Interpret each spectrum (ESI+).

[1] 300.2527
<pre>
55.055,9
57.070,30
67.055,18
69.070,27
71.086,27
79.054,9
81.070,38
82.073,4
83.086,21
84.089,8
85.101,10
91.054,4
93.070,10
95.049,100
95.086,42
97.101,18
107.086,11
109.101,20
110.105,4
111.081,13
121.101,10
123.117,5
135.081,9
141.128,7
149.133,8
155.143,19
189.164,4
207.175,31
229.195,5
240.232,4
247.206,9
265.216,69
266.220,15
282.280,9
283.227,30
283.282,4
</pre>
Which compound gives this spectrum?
Best ion formula, uncertain: C17H34NO3+. (p = 0.77). Elutes at 5.3 min.
Peak formulas, by exact mass: 55.055 C4H7+; 57.070 C4H9+; 67.055 C5H7+; 69.070 C5H9+; 71.086 C5H11+; 79.054 C6H7+; 81.070 C6H9+; 83.086 C6H11+; 85.101 C6H13+; 91.054 C7H7+; 93.070 C7H9+; 95.049 C6H7O+; 95.086 C7H11+; 97.101 C7H13+; 107.086 C8H11+; 109.101 C8H13+; 111.081 C7H11O+; 121.101 C9H13+; 123.117 C9H15+; 135.081 C9H11O+; 141.128 C9H17O+; 149.133 C11H17+; 155.143 C10H19O+; 207.175 C14H23O+; 229.195 C17H25+; 240.232 C15H30NO+; 247.206 C17H27O+; 265.216 C17H29O2+; 283.227 C17H31O3+

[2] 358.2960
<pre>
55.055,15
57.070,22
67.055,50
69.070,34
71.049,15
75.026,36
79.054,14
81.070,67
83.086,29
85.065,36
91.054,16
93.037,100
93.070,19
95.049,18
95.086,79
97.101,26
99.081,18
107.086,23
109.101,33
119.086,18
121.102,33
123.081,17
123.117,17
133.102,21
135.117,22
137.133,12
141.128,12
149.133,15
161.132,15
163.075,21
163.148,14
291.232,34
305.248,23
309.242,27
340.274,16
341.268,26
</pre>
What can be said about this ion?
Likely formula C20H36O4 ([M+NH4]+, ion C20H40NO4+). (p = 0.83). Elutes at 5.4 min.
Peak formulas, by exact mass: 55.055 C4H7+; 57.070 C4H9+; 67.055 C5H7+; 69.070 C5H9+; 71.049 C4H7O+; 79.054 C6H7+; 81.070 C6H9+; 83.086 C6H11+; 85.065 C5H9O+; 91.054 C7H7+; 93.070 C7H9+; 95.049 C6H7O+; 95.086 C7H11+; 97.101 C7H13+; 99.081 C6H11O+; 107.086 C8H11+; 109.101 C8H13+; 119.086 C9H11+; 121.102 C9H13+; 123.081 C8H11O+; 123.117 C9H15+; 133.102 C10H13+; 135.117 C10H15+; 137.133 C10H17+; 141.128 C9H17O+; 149.133 C11H17+; 161.132 C12H17+; 163.075 C10H11O2+; 163.148 C12H19+; 291.232 C19H31O2+; 305.248 C20H33O2+; 309.242 C19H33O3+; 341.268 C20H37O4+

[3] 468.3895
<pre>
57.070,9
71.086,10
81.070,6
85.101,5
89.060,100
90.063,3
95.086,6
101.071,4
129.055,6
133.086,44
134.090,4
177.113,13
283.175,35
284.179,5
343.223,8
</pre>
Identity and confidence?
Likely formula C24H50O7 ([M+NH4]+, ion C24H54NO7+). Class: Organooxygen compounds. (p = 0.80). Elutes at 5.4 min.
Chance of each structure for C24H50O7 [M+NH4]+: Hexaethylene glycol monododecyl ether, CCCCCCCCCCCCOCCOCCOCCOCCOCCOCCO (0.38); CCCCCCCCCCC(C)OCCOCCOCCOCCOCCOCCO (in silico) (0.05); something else (0.57)
Peak formulas, by exact mass: 57.070 C4H9+; 71.086 C5H11+; 81.070 C6H9+; 85.101 C6H13+; 95.086 C7H11+; 129.055 C6H9O3+; 283.175 C12H27O7+

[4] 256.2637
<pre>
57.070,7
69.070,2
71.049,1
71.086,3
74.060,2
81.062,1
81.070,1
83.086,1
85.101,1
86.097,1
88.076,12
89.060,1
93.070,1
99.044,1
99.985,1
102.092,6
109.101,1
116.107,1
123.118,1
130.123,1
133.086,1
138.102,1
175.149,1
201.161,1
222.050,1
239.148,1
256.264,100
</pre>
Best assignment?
[M+H]+ of C16H33NO; probably Palmitamide, CCCCCCCCCCCCCCCC(N)=O or a near isomer. Class: Fatty Acyls. (p = 0.85). Elutes at 5.6 min.
Chance of each structure for C16H33NO [M+H]+: Palmitamide, CCCCCCCCCCCCCCCC(N)=O (0.85); something else (0.15)
Peak formulas, by exact mass: 57.070 C4H9+; 69.070 C5H9+; 71.049 C4H7O+; 71.086 C5H11+; 74.060 C3H8NO+; 81.070 C6H9+; 83.086 C6H11+; 85.101 C6H13+; 86.097 C5H12N+; 88.076 C4H10NO+; 93.070 C7H9+; 102.092 C5H12NO+; 109.101 C8H13+; 116.107 C6H14NO+; 123.118 C9H15+; 130.123 C7H16NO+; 256.264 C16H34NO+ precursor

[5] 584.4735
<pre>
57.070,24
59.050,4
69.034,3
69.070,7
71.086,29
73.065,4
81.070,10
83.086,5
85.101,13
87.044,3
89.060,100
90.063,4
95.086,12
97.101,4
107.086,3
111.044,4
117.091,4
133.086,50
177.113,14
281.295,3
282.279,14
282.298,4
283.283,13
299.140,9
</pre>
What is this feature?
Tentatively CCCCCCCCCCCCCCOCCOCCOCCOCCOCCOCCOCCOCCO or a related isomer (C30H62O9, [M+NH4]+). Class: Organooxygen compounds. (p = 0.52). Elutes at 5.7 min.
Chance of each structure for C30H62O9 [M+NH4]+: CCCCCCCCCCCCCCOCCOCCOCCOCCOCCOCCOCCOCCO (0.38); something else (0.62)
Peak formulas, by exact mass: 57.070 C4H9+; 59.050 C3H7O+; 69.070 C5H9+; 71.086 C5H11+; 73.065 C4H9O+; 81.070 C6H9+; 83.086 C6H11+; 85.101 C6H13+; 89.060 C4H9O2+; 95.086 C7H11+; 97.101 C7H13+; 117.091 C6H13O2+; 133.086 C6H13O3+; 177.113 C8H17O4+; 282.279 C18H36NO+

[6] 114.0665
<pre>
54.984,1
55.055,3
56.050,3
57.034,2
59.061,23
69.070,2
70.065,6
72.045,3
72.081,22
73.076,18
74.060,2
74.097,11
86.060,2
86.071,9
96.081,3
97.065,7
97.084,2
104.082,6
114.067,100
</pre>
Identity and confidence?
Best ion formula, uncertain: C4H8N3O+. Elutes at 5.7 min.

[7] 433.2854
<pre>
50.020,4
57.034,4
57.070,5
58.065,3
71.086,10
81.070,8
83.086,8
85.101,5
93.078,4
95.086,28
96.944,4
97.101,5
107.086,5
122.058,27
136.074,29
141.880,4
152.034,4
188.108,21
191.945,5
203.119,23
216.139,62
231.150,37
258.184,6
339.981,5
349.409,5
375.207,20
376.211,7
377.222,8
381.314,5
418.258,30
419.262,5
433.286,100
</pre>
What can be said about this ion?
Best ion formula, uncertain: C28H37N2O2+. (p = 0.59). Elutes at 5.8 min.
Chance of each structure for C28H36N2O2 [M+H]+: CCOc1ccc2c(c1)C(C)=CC(C)(C)N2c1cc(OCC)cc2c1NC(C)(C)C=C2C (0.38); CN(C(=O)c1ccccc1)C1CCCCC1C1CCCCC1N(C)C(=O)c1ccccc1 (0.05); something else (0.57)
Peak formulas, by exact mass: 57.034 C3H5O+; 57.070 C4H9+; 58.065 C3H8N+; 71.086 C5H11+; 81.070 C6H9+; 83.086 C6H11+; 85.101 C6H13+; 95.086 C7H11+; 97.101 C7H13+; 107.086 C8H11+; 188.108 C12H14NO+; 203.119 C12H15N2O+; 216.139 C14H18NO+; 231.150 C14H19N2O+; 375.207 C24H27N2O2+; 377.222 C24H29N2O2+; 433.286 C28H37N2O2+ precursor

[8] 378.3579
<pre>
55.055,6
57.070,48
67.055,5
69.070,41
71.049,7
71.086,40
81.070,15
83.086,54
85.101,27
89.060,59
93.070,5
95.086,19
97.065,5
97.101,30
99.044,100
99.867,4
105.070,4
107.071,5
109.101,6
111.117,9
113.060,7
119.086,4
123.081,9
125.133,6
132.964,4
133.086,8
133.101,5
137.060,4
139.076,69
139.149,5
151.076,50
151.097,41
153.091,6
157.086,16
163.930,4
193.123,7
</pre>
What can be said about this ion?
Likely formula C21H44O4 ([M+NH4]+, ion C21H48NO4+). (p = 0.78). Elutes at 5.8 min.
Peak formulas, by exact mass: 55.055 C4H7+; 57.070 C4H9+; 67.055 C5H7+; 69.070 C5H9+; 71.049 C4H7O+; 71.086 C5H11+; 81.070 C6H9+; 83.086 C6H11+; 85.101 C6H13+; 93.070 C7H9+; 95.086 C7H11+; 97.065 C6H9O+; 97.101 C7H13+; 99.044 C5H7O2+; 105.070 C8H9+; 107.071 C4H11O3+; 109.101 C8H13+; 111.117 C8H15+; 113.060 C6H9O2+; 119.086 C9H11+; 123.081 C8H11O+; 125.133 C9H17+; 133.101 C10H13+; 139.149 C10H19+; 151.097 C6H15O4+

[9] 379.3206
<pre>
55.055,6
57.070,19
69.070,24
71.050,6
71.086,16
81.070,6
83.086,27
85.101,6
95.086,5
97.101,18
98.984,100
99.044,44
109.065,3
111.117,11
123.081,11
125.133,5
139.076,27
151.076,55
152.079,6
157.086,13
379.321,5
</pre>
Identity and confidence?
Composition C24H43O3+; not identified further. (p = 0.93). Elutes at 5.9 min.
Peak formulas, by exact mass: 55.055 C4H7+; 57.070 C4H9+; 69.070 C5H9+; 71.050 C4H7O+; 71.086 C5H11+; 81.070 C6H9+; 83.086 C6H11+; 85.101 C6H13+; 95.086 C7H11+; 97.101 C7H13+; 99.044 C5H7O2+; 111.117 C8H15+; 123.081 C8H11O+; 125.133 C9H17+; 139.076 C8H11O2+; 151.076 C9H11O2+; 157.086 C8H13O3+; 379.321 C24H43O3+ precursor

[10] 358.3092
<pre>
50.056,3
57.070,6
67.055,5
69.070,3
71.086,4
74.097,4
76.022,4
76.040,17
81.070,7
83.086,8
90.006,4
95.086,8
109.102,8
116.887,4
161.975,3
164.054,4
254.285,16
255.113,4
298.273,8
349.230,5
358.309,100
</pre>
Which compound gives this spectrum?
Best ion formula, uncertain: C22H41NNaO+. This ion alone may not settle the call. (p = 0.85). Elutes at 6.0 min.
Peak formulas, by exact mass: 57.070 C4H9+; 67.055 C5H7+; 69.070 C5H9+; 71.086 C5H11+; 74.097 C4H12N+; 81.070 C6H9+; 83.086 C6H11+; 95.086 C7H11+; 109.102 C8H13+; 254.285 C17H36N+; 358.309 C22H41NNaO+ precursor

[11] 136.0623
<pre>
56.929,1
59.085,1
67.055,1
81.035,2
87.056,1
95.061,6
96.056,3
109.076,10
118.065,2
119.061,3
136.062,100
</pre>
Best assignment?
Best ion formula, uncertain: C5H6N5+. This spectrum alone may not be enough to confirm it. Elutes at 6.0 min.

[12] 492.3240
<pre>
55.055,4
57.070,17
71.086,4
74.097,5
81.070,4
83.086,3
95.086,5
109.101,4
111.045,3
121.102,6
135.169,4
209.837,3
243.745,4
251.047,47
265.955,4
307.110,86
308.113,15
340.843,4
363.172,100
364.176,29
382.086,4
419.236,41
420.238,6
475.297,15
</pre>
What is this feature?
Tentatively bis(2,4-ditert-butylphenyl) hydrogen phosphate, CC(C)(C)c1ccc(OP(=O)(O)Oc2ccc(C(C)(C)C)cc2C(C)(C)C)c(C(C)(C)C)c1 (C28H43O4P, [M+NH4]+). Class: Organic phosphoric acids and derivatives. (p = 0.63). Elutes at 6.0 min.
Chance of each structure for C28H43O4P [M+NH4]+: bis(2,4-ditert-butylphenyl) hydrogen phosphate, CC(C)(C)c1ccc(OP(=O)(O)Oc2ccc(C(C)(C)C)cc2C(C)(C)C)c(C(C)(C)C)c1 (0.63); bis(2,6-ditert-butylphenyl) hydrogen phosphate, CC(C)(C)c1cccc(C(C)(C)C)c1OP(=O)(O)Oc1c(C(C)(C)C)cccc1C(C)(C)C (0.04); bis(3,5-ditert-butylphenyl) hydrogen phosphate, CC(C)(C)c1cc(OP(=O)(O)Oc2cc(C(C)(C)C)cc(C(C)(C)C)c2)cc(C(C)(C)C)c1 (0.03); something else (0.30)
Peak formulas, by exact mass: 57.070 C4H9+; 71.086 C5H11+; 95.086 C7H11+; 109.101 C8H13+; 121.102 C9H13+; 251.047 C12H12O4P+; 307.110 C16H20O4P+; 363.172 C20H28O4P+; 419.236 C24H36O4P+; 475.297 C28H44O4P+

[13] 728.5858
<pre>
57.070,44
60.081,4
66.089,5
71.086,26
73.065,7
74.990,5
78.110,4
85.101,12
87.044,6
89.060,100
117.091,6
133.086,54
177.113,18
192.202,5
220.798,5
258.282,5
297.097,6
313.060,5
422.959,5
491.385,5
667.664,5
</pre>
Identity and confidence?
Tentatively CCCCCCCCCCCCCCCCCCOCCOCCOCCOCCOCCOCCOCCOCCOCCOCCO or a related isomer (C38H78O11, [M+NH4]+). Class: Organooxygen compounds. (p = 0.67). Elutes at 6.2 min.
Chance of each structure for C38H78O11 [M+NH4]+: CCCCCCCCCCCCCCCCCCOCCOCCOCCOCCOCCOCCOCCOCCOCCOCCO (0.67); something else (0.33)
Peak formulas, by exact mass: 57.070 C4H9+; 71.086 C5H11+; 73.065 C4H9O+; 85.101 C6H13+; 87.044 C4H7O2+; 117.091 C6H13O2+

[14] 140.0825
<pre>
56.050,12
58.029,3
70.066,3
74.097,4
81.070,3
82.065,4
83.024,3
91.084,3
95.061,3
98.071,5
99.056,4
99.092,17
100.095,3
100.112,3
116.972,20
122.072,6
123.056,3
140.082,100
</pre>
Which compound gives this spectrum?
Best ion formula, uncertain: C6H10N3O+. Elutes at 6.2 min.

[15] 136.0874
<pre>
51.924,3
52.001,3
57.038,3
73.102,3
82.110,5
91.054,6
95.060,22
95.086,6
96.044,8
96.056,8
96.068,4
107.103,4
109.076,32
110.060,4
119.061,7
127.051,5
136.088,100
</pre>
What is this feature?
Best ion formula, uncertain: C7H10N3+. A better scan would help confirm this. (p = 0.90). Elutes at 6.4 min.
Peak formulas, by exact mass: 95.060 C5H7N2+; 96.056 C4H6N3+; 109.076 C6H9N2+; 119.061 C7H7N2+; 136.088 C7H10N3+ precursor

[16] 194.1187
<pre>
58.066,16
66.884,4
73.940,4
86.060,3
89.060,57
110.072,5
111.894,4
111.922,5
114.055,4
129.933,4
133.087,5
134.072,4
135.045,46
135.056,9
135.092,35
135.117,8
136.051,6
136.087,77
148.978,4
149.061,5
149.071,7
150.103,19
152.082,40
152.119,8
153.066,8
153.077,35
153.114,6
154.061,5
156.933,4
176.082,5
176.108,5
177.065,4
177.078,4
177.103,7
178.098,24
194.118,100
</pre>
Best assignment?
Best ion formula, uncertain: C11H16NO2+. A better scan would help confirm this. Elutes at 6.5 min.

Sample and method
Sample origin: Mus musculus
MS platform: Q Exactive
This injection: material: blood plasma; time: 10 weeks
Study: 2018 Mouse intermittent hypoxia (IH) - Blood plasma
Tags: intermittent hypoxia, Blood plasma
